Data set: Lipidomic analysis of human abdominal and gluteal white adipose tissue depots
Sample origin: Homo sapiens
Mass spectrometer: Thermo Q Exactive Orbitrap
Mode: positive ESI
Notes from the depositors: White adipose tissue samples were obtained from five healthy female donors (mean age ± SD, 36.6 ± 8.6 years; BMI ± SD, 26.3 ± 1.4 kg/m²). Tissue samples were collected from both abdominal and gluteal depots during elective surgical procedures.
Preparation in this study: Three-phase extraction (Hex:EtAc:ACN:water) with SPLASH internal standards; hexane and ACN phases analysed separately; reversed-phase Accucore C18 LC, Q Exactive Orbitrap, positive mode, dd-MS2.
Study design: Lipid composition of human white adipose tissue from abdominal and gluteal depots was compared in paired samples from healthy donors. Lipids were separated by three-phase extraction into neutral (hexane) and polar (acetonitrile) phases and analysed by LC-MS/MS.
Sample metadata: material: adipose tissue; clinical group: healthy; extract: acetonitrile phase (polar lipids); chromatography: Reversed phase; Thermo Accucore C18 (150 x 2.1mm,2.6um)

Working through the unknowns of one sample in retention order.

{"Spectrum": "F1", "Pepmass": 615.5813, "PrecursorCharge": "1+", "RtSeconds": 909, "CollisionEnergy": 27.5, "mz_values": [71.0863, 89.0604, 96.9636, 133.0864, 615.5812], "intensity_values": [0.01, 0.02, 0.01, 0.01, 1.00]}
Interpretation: [M+Na]+ of C38H76N2O2; probably CCCCCCCCCCCCCCCCCC(=O)NCCNC(=O)CCCCCCCCCCCCCCCCC or a near isomer. Another ion of the same compound would help confirm this.

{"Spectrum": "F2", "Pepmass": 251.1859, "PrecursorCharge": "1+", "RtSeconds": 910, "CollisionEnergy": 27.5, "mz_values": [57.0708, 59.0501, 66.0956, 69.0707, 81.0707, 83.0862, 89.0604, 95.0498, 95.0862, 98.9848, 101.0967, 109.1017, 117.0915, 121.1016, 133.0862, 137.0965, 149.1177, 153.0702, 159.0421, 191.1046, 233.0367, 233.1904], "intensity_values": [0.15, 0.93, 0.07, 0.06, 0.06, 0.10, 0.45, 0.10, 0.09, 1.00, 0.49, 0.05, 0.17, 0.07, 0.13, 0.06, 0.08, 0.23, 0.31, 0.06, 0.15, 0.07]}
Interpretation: Peaks explained: 133.0862 C6H13O3+, 117.0915 C6H13O2+, 101.0967 C6H13O+, 89.0604 C4H9O2+, 59.0501 C3H7O+, 57.0708 C4H9+. C12H27O5+; most likely C12H26O5 as [M+H]+. No structure assigned. The spectrum may be mixed.

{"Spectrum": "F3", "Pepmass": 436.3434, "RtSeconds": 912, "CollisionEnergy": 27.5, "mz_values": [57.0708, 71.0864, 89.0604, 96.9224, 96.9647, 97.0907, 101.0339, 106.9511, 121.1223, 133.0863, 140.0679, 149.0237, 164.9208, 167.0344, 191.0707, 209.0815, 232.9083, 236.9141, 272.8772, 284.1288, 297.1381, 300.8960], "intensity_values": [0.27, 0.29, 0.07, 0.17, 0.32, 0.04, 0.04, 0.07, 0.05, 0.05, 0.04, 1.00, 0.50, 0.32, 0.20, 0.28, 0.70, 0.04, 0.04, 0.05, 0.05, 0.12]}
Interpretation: [M+NH4]+ of C26H42O4; a weak lead is Diisononyl phthalate, CC(C)CCCCCCOC(=O)c1ccccc1C(=O)OCCCCCCC(C)C or something close to it. Likely class: Benzene and substituted derivatives.
Ranked candidates for C26H42O4 [M+NH4]+: Diisononyl phthalate, CC(C)CCCCCCOC(=O)c1ccccc1C(=O)OCCCCCCC(C)C (27%); 3-O-pentadecyl 1-O-propyl benzene-1,3-dicarboxylate, CCCCCCCCCCCCCCCOC(=O)c1cccc(C(=O)OCCC)c1 (3%); Dinonyl phthalate, CCCCCCCCCOC(=O)c1ccccc1C(=O)OCCCCCCCCC (3%); Octyl decyl phthalate, CCCCCCCCCCOC(=O)c1ccccc1C(=O)OCCCCCCCC (3%); something else (64%)
